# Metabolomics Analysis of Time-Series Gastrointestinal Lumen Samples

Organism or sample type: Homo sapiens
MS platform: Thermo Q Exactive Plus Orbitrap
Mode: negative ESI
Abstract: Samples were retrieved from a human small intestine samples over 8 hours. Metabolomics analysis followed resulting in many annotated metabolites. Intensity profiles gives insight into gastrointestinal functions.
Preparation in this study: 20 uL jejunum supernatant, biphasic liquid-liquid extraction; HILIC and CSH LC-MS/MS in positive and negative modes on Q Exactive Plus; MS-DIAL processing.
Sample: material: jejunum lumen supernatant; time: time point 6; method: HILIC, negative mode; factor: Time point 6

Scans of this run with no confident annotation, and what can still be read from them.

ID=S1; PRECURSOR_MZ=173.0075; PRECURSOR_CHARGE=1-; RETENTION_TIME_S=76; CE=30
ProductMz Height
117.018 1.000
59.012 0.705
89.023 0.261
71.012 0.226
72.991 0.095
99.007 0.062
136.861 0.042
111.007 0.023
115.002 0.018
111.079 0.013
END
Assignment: C6H5O6-; most likely C6H6O6 as [M-H]-. No structure assigned. This scan alone may not settle the call.
Peak formulas, by exact mass: 59.012 C2H3O2- (C4H2O4 lost) | 71.012 C3H3O2- (C3H2O4 lost) | 72.991 C2HO3- (C4H4O3 lost) | 89.023 C3H5O3- (C3O3 lost) | 99.007 C4H3O3- (C2H2O3 lost) | 117.018 C4H5O4- (C2O2 lost)

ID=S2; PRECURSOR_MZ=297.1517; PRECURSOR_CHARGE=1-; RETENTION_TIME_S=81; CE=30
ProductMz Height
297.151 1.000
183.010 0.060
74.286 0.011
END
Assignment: C16H25O3S-; most likely C16H26O3S as [M-H]-. No structure assigned. Likely class: Benzene and substituted derivatives. This scan alone may not settle the call.
Peak formulas, by exact mass: 183.010 C8H7O3S- (C8H18 lost) | 297.151 C16H25O3S- (precursor)
Candidates for C16H26O3S [M-H]-, with the chance of each: 4-decan-3-ylbenzenesulfonic acid, CCCCCCCC(CC)c1ccc(S(=O)(=O)O)cc1: 17% | 4-decan-2-ylbenzenesulfonic acid, CCCCCCCCC(C)c1ccc(S(=O)(=O)O)cc1: 6% | 4-decylbenzenesulfonic acid, CCCCCCCCCCc1ccc(S(=O)(=O)O)cc1: 4% | 4-decan-5-ylbenzenesulfonic acid, CCCCCC(CCCC)c1ccc(S(=O)(=O)O)cc1: 4% | C10-LAS, CCCCCCC(CCC)c1ccc(S(=O)(=O)O)cc1: 3% | none of these: 66%

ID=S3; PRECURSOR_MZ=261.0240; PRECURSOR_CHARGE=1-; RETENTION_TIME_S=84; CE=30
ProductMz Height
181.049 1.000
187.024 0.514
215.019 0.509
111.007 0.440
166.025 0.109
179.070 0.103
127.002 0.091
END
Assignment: Ion formula C9H9O9-; adduct and structure open. Another ion of the same compound would help confirm this.
Peak formulas, by exact mass: 111.007 C5H3O3- (C4H6O6 lost) | 127.002 C5H3O4- (C4H6O5 lost) | 187.024 C7H7O6- (C2H2O3 lost) | 215.019 C8H7O7- (CH2O2 lost)

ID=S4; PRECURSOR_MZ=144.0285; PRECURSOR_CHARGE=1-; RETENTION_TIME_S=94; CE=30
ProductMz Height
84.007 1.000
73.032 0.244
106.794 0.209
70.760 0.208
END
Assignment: Ion formula probably C5H6NO4-. Another ion of the same compound would help confirm this.
Peak formulas, by exact mass: 84.007 C3H2NO2- (C2H4O2 lost)

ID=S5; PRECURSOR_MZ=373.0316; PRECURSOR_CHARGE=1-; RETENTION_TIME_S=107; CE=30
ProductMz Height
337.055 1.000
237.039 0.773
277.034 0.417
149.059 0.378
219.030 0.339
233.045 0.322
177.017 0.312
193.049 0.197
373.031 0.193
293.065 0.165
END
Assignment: C15H14ClO9-; most likely C15H14O9 as [M+Cl]-. No structure assigned.
Peak formulas, by exact mass: 149.059 C9H9O2- | 177.017 C9H5O4- (C6H9ClO5 lost) | 193.049 C10H9O4- (C5H5ClO5 lost) | 219.030 C11H7O5- (C4H7ClO4 lost) | 233.045 C12H9O5- (C3H5ClO4 lost) | 237.039 C11H9O6- (C4H5ClO3 lost) | 277.034 C13H9O7- (C2H5ClO2 lost) | 293.065 C14H13O7- (CHClO2 lost) | 337.055 C15H13O9- (HCl lost) | 373.031 C15H14ClO9- (precursor)
Candidates for C15H14O9 [M+Cl]-, with the chance of each: O=C1CC(c2ccc(O)c(O)c2)C2(O1)C(=O)OC1C(O)COC12O (in silico): 7% | O=C1CC(c2cc(O)cc(O)c2)C2(O1)C(=O)OC1C(O)COC12O: 6% | O=C1CC(c2ccc(O)c(O)c2)C2(O1)C(=O)OC(C(O)CO)C2=O (in silico): 4% | none of these: 83%

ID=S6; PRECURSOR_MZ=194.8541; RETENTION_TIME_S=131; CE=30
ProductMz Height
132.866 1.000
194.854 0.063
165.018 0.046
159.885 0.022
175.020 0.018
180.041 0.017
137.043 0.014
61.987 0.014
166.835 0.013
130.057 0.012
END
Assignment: Likely inorganic or metal-containing ion.

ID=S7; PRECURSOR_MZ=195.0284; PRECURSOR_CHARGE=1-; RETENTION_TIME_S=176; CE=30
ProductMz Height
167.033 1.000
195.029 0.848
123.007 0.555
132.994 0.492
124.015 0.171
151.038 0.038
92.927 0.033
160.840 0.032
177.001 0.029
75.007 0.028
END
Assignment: C9H7O5-; most likely C9H8O5 as [M-H]-. No structure assigned.
Peak formulas, by exact mass: 167.033 C8H7O4- (CO lost) | 195.029 C9H7O5- (precursor)

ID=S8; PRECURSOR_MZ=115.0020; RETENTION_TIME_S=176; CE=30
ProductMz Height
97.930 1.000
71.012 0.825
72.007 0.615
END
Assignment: Ion formula probably C4H3O4-. The spectrum may be mixed.

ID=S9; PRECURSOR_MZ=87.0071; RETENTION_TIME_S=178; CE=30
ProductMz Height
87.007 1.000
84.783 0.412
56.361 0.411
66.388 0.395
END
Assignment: Ion formula probably C3H3O3-. Another ion of the same compound would help confirm this.

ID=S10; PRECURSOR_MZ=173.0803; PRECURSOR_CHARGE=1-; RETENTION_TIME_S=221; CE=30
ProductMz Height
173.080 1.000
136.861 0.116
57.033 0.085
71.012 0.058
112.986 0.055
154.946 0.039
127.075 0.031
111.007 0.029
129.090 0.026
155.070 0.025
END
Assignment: Ion formula C8H13O4-; adduct and structure open.
Peak formulas, by exact mass: 57.033 C3H5O- (C5H8O3 lost) | 71.012 C3H3O2- (C5H10O2 lost) | 111.007 C5H3O3- (C3H10O lost) | 127.075 C7H11O2- (CH2O2 lost) | 129.090 C7H13O2- (CO2 lost) | 155.070 C8H11O3- (H2O lost) | 173.080 C8H13O4- (precursor)

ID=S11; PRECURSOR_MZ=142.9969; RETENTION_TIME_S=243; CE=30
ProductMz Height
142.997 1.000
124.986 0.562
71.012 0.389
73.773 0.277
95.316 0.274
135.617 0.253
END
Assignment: Ion formula probably C5H3O5-. This scan alone may not settle the call.
Peak formulas, by exact mass: 71.012 C3H3O2- (C2O3 lost) | 142.997 C5H3O5- (precursor)

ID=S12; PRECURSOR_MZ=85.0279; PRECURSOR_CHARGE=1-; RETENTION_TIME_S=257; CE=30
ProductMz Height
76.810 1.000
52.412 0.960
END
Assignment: Ion formula C4H5O2-; adduct and structure open. Possibly formed in the source.

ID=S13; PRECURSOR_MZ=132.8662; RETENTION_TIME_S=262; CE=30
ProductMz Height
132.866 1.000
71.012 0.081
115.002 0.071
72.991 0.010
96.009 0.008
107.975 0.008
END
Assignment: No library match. No confident formula.

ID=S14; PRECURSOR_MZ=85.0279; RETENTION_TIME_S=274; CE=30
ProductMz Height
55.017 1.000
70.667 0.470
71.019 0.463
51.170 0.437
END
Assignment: Ion formula C4H5O2-; adduct and structure open. Possibly formed in the source.

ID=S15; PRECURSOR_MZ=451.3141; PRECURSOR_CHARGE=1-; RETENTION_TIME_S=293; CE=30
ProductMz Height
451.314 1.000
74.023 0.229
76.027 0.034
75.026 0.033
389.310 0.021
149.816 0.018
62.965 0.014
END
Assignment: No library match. Ranked ion formulas (unconfirmed): C25H43N2O5- (score 0.20, explains 65%). By mass alone: 74.023 C2H4NO2-. Commonly read as 74.023 (glycinate), though other structures fit.

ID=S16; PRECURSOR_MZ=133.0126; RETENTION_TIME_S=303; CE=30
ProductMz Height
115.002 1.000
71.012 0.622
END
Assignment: Ion formula C4H5O5-; adduct and structure open. The spectrum may be mixed.
Peak formulas, by exact mass: 71.012 C3H3O2- (CH2O3 lost) | 115.002 C4H3O4- (H2O lost)

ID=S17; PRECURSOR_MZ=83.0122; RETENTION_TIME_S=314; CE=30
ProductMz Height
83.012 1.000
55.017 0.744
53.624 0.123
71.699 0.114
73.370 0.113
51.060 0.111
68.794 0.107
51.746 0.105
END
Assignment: Ion formula C4H3O2-; adduct and structure open. Possibly formed in the source.
Peak formulas, by exact mass: 55.017 C3H3O- (CO lost) | 83.012 C4H3O2- (precursor)

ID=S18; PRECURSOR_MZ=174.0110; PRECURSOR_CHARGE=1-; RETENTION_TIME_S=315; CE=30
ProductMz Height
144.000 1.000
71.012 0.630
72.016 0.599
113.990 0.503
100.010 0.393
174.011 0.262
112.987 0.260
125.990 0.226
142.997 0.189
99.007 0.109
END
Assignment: Ion formula C6H5O6-; adduct and structure open. What was isolated is the M+1 isotope of that ion.

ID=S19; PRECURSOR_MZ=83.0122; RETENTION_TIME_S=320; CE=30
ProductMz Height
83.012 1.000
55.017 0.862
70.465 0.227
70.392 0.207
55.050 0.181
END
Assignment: Ion formula probably C4H3O2-. Possibly formed in the source.
Peak formulas, by exact mass: 55.017 C3H3O- (CO lost) | 83.012 C4H3O2- (precursor)

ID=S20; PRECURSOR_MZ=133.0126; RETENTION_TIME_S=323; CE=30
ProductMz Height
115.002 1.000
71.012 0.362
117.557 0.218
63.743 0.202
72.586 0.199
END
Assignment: Ion formula C4H5O5-; adduct and structure open. The spectrum may be mixed.
Peak formulas, by exact mass: 71.012 C3H3O2- (CH2O3 lost) | 115.002 C4H3O4- (H2O lost)

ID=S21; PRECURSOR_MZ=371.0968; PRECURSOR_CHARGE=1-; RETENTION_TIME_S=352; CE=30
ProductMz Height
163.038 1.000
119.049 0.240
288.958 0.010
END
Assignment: Ion formula probably C16H19O10-.
Peak formulas, by exact mass: 119.049 C8H7O- | 163.038 C9H7O3-
Candidates for C15H18O8 [M+HCOO]-, with the chance of each: Coumaroyl Hexoside, O=C(C=Cc1ccc(O)cc1)OC1OC(CO)C(O)C(O)C1O: 9% | O=C(O)C=Cc1ccccc1OC1OC(CO)C(O)C(O)C1O: 4% | O=C(O)C=Cc1ccc(OC2OC(CO)C(O)C(O)C2O)cc1: 3% | none of these: 84%

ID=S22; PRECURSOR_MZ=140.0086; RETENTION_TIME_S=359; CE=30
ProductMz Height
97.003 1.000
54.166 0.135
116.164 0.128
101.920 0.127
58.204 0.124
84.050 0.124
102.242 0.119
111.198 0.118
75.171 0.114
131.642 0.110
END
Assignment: C4H2N3O3-; most likely C4H3N3O3 as [M-H]-. No structure assigned. Much of the strong signal is not assigned to this ion.

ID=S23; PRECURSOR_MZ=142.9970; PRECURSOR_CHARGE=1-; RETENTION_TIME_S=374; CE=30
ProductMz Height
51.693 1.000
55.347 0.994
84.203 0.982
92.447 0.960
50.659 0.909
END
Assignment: Ion formula probably C5H3O5-. This scan alone may not settle the call. Much of the strong signal is not assigned to this ion.

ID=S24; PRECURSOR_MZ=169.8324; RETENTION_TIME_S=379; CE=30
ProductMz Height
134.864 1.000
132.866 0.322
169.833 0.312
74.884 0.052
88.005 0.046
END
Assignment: Likely inorganic or metal-containing ion.

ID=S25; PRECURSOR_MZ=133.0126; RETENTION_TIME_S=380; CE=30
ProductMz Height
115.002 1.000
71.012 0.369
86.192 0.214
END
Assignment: Ion formula C4H5O5-; adduct and structure open. The spectrum may be mixed.
Peak formulas, by exact mass: 71.012 C3H3O2- (CH2O3 lost) | 115.002 C4H3O4- (H2O lost)

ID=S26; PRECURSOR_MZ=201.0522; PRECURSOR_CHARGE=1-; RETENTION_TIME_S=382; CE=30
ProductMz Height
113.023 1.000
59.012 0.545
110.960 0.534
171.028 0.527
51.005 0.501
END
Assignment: Ion formula C6H14ClO5-; adduct and structure open. Another ion of the same compound would help confirm this. Much of the strong signal is not assigned to this ion.

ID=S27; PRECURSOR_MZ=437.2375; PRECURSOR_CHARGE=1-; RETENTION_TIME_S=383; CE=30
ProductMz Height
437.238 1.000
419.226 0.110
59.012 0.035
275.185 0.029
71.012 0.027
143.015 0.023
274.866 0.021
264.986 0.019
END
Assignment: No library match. Ranked ion formulas (unconfirmed): C24H37O5S- (score 0.13, explains 78%). Mass differences fit H2O to 419.226, C6H10O5 to 275.185. By mass alone: 71.012 C3H3O2-, 59.012 C2H3O2-.

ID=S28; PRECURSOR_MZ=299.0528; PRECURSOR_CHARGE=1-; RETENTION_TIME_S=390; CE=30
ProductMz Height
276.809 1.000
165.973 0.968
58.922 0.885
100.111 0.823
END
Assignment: Likely inorganic or metal-containing ion.

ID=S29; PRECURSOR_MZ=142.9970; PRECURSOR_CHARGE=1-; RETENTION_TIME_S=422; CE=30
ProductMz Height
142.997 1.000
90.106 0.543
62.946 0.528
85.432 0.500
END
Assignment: Ion formula probably C5H3O5-. This scan alone may not settle the call. Much of the strong signal is not assigned to this ion.

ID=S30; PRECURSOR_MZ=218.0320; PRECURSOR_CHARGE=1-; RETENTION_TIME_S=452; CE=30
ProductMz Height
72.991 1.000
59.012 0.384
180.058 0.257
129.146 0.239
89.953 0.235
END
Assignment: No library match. Ranked ion formulas (unconfirmed): C6H9N3O4P- (score 0.35, explains 52%). By mass alone: 72.991 C2HO3-, 59.012 C2H3O2-.

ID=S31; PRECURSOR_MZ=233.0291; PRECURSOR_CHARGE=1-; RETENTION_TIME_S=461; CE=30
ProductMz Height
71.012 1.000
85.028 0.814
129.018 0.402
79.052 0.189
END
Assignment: Ion formula probably C8H9O8-.
Peak formulas, by exact mass: 71.012 C3H3O2- (C5H6O6 lost) | 85.028 C4H5O2- (C4H4O6 lost) | 129.018 C5H5O4- (C3H4O4 lost)
Candidates for C8H10O8 [M-H]-, with the chance of each: Citric acid acetate, CC(=O)OC(CC(=O)O)(CC(=O)O)C(=O)O: 26% | none of these: 74%

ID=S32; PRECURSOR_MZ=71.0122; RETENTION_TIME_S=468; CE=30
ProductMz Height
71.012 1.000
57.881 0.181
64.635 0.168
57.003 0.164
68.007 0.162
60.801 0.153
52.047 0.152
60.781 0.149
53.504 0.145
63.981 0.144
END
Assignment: Likely inorganic or metal-containing ion.

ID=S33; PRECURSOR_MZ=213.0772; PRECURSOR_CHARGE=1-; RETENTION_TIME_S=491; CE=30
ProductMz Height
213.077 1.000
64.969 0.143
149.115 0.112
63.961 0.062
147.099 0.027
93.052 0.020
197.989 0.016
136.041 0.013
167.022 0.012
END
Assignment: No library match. Ranked ion formulas (unconfirmed): C7H17O5S- (score 0.36, explains 70%). By mass alone: 149.115 C7H17O3-.

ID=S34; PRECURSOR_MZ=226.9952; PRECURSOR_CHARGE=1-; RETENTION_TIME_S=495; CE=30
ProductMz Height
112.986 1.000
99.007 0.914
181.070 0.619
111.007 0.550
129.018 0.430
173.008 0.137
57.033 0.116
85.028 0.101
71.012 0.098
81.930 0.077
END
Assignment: C6H8ClO7-; most likely C6H9ClO7 as [M-H]-. No structure assigned. This scan alone may not settle the call.
Peak formulas, by exact mass: 57.033 C3H5O- (C3H3ClO6 lost) | 71.012 C3H3O2- (C3H5ClO5 lost) | 85.028 C4H5O2- (C2H3ClO5 lost) | 99.007 C4H3O3- (C2H5ClO4 lost) | 111.007 C5H3O3- (CH5ClO4 lost) | 112.986 C4HO4- (C2H7ClO3 lost) | 129.018 C5H5O4- (CH3ClO3 lost) | 173.008 C6H5O6- (H3ClO lost)
Candidates, with the chance of each: O=C1OC(C(O)CO)C2(O)OC12O as [M+Cl]-: 6% | 5-[(1S)-1,2-dihydroxyethyl]-4-hydroperoxyoxolane-2,3-dione, O=C1OC(C(O)CO)C(OO)C1=O as [M+Cl]-: 5% | 5-[(1S)-1,2-dihydroxyethyl]-3,3-dihydroxyoxolane-2,4-dione, O=C1OC(C(O)CO)C(=O)C1(O)O as [M+Cl]-: 5% | O=C(O)C(O)C(O)C(Cl)C(O)C(=O)O as [M-H]- (in silico): 3% | none of these: 81%
